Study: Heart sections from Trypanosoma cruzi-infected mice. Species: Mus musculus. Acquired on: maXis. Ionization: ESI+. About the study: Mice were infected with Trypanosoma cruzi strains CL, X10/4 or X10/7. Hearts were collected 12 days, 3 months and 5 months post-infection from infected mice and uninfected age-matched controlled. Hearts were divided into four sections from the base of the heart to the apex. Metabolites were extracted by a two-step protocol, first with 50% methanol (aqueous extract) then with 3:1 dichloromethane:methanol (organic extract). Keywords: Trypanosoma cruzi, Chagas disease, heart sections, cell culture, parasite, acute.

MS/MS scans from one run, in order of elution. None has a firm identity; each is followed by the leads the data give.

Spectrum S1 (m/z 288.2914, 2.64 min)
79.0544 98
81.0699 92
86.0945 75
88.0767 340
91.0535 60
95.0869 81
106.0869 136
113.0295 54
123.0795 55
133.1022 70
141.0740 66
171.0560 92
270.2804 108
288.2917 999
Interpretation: Best ion formula, uncertain: C17H38NO2+.

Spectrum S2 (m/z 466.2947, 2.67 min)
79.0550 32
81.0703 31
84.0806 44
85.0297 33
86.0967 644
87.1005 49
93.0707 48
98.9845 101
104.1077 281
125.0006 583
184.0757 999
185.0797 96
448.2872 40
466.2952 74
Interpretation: C22H45NO7P+; most likely C22H44NO7P as [M+H]+. No structure assigned.
Peak formulas, by exact mass: m/z 466.2952 precursor | m/z 448.2872 C22H43NO6P+ loss of H2O | m/z 104.1077 C5H14NO+ | m/z 98.9845 H4O4P+ | m/z 93.0707 C7H9+ | m/z 86.0967 C5H12N+ | m/z 84.0806 C5H10N+

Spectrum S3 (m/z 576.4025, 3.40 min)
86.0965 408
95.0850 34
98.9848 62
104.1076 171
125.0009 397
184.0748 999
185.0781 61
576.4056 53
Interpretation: C30H59NO7P+; most likely C30H58NO7P as [M+H]+. No structure assigned.
Peak formulas, by exact mass: m/z 576.4056 precursor | m/z 104.1076 C5H14NO+ | m/z 98.9848 H4O4P+ | m/z 86.0965 C5H12N+

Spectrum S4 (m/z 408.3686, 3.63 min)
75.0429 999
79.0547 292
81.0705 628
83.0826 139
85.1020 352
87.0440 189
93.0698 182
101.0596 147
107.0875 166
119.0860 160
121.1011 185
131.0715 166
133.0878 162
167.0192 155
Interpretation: Best ion formula, uncertain: C22H50NO5+. This ion alone may not settle the call.
Peak formulas, by exact mass: m/z 131.0715 C6H11O3+ | m/z 121.1011 C9H13+ | m/z 119.0860 C9H11+ | m/z 107.0875 C8H11+ | m/z 101.0596 C5H9O2+ | m/z 93.0698 C7H9+ | m/z 87.0440 C4H7O2+ | m/z 85.1020 C6H13+ | m/z 81.0705 C6H9+ | m/z 79.0547 C6H7+ | m/z 75.0429 C3H7O2+

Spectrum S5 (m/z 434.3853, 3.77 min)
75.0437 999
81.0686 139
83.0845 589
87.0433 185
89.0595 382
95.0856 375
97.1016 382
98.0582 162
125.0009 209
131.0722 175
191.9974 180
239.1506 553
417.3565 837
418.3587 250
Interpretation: Best ion formula, uncertain: C24H52NO5+. This ion alone may not settle the call.
Peak formulas, by exact mass: m/z 417.3565 C24H49O5+ loss of NH3 | m/z 131.0722 C6H11O3+ | m/z 97.1016 C7H13+ | m/z 95.0856 C7H11+ | m/z 87.0433 C4H7O2+ | m/z 83.0845 C6H11+ | m/z 81.0686 C6H9+ | m/z 75.0437 C3H7O2+

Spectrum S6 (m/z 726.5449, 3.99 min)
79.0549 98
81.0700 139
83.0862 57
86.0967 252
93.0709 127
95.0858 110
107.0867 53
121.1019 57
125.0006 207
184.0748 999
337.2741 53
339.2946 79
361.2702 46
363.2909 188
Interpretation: Best ion formula, uncertain: C41H77NO7P+.
Peak formulas, by exact mass: m/z 363.2909 C23H39O3+ | m/z 337.2741 C21H37O3+ | m/z 121.1019 C9H13+ | m/z 107.0867 C8H11+ | m/z 95.0858 C7H11+ | m/z 93.0709 C7H9+ | m/z 86.0967 C5H12N+ | m/z 83.0862 C6H11+ | m/z 81.0700 C6H9+ | m/z 79.0549 C6H7+

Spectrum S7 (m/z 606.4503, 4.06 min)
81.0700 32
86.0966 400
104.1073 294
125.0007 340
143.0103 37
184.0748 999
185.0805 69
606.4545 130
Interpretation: Likely the lipid LPC 24:1 (C32H64NO7P, [M+H]+).
Peak formulas, by exact mass: m/z 606.4545 precursor | m/z 104.1073 C5H14NO+ | m/z 86.0966 C5H12N+

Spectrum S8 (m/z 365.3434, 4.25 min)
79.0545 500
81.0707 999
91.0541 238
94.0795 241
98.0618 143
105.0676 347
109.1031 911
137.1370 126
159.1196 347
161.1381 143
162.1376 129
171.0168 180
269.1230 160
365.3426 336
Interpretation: Best ion formula, uncertain: C24H45O2+. This scan alone may not settle the call.
Peak formulas, by exact mass: m/z 365.3426 precursor | m/z 109.1031 C8H13+ | m/z 91.0541 C7H7+ | m/z 81.0707 C6H9+ | m/z 79.0545 C6H7+

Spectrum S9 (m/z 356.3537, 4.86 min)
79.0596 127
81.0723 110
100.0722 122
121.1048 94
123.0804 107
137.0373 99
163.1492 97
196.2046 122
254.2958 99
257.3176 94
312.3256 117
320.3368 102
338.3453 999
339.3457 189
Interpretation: Best ion formula, uncertain: C22H46NO2+.
Peak formulas, by exact mass: m/z 338.3453 C22H44NO+ loss of H2O | m/z 312.3256 C20H42NO+ loss of C2H4O | m/z 196.2046 C13H26N+ loss of C9H20O2 | m/z 163.1492 C12H19+ loss of C10H27NO2 | m/z 123.0804 C8H11O+

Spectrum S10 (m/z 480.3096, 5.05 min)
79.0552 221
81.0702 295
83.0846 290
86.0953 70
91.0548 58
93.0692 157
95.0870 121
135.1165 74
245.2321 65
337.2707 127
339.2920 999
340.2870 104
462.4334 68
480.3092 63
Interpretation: C23H47NO7P+; most likely C23H46NO7P as [M+H]+. No structure assigned.
Peak formulas, by exact mass: m/z 480.3092 precursor | m/z 340.2870 C20H38NO3+ loss of C3H9O4P | m/z 339.2920 C21H39O3+ loss of C2H8NO4P | m/z 337.2707 C21H37O3+ loss of C2H10NO4P | m/z 135.1165 C10H15+ | m/z 95.0870 C7H11+ | m/z 93.0692 C7H9+ | m/z 91.0548 C7H7+ | m/z 86.0953 C5H12N+ | m/z 83.0846 C6H11+ | m/z 81.0702 C6H9+ | m/z 79.0552 C6H7+

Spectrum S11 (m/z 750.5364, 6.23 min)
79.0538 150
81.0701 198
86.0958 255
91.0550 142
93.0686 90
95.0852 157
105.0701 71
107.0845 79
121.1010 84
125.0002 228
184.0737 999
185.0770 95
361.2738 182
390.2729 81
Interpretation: Best ion formula, uncertain: C43H77NO7P+.
Peak formulas, by exact mass: m/z 361.2738 C23H37O3+ | m/z 121.1010 C9H13+ | m/z 107.0845 C8H11+ | m/z 105.0701 C8H9+ | m/z 95.0852 C7H11+ | m/z 93.0686 C7H9+ | m/z 91.0550 C7H7+ | m/z 86.0958 C5H12N+ | m/z 81.0701 C6H9+ | m/z 79.0538 C6H7+

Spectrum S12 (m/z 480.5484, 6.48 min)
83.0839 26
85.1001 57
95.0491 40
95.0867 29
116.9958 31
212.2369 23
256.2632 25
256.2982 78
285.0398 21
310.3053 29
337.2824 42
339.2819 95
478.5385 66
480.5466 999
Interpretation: Best ion formula, uncertain: C33H70N+. This scan alone may not settle the call.

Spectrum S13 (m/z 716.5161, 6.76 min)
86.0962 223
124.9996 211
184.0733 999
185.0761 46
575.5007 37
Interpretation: Likely the lipid PE 34:2 (C39H74NO8P, [M+H]+).
Peak formulas, by exact mass: m/z 86.0962 C5H12N+

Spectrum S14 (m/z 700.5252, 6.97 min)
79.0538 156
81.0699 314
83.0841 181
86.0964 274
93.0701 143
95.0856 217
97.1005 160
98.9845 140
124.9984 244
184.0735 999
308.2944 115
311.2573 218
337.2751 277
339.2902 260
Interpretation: Best ion formula, uncertain: C39H75NO7P+.
Peak formulas, by exact mass: m/z 339.2902 C21H39O3+ | m/z 337.2751 C21H37O3+ | m/z 311.2573 C19H35O3+ | m/z 308.2944 C20H38NO+ | m/z 98.9845 H4O4P+ | m/z 97.1005 C7H13+ | m/z 95.0856 C7H11+ | m/z 93.0701 C7H9+ | m/z 86.0964 C5H12N+ | m/z 83.0841 C6H11+ | m/z 81.0699 C6H9+ | m/z 79.0538 C6H7+
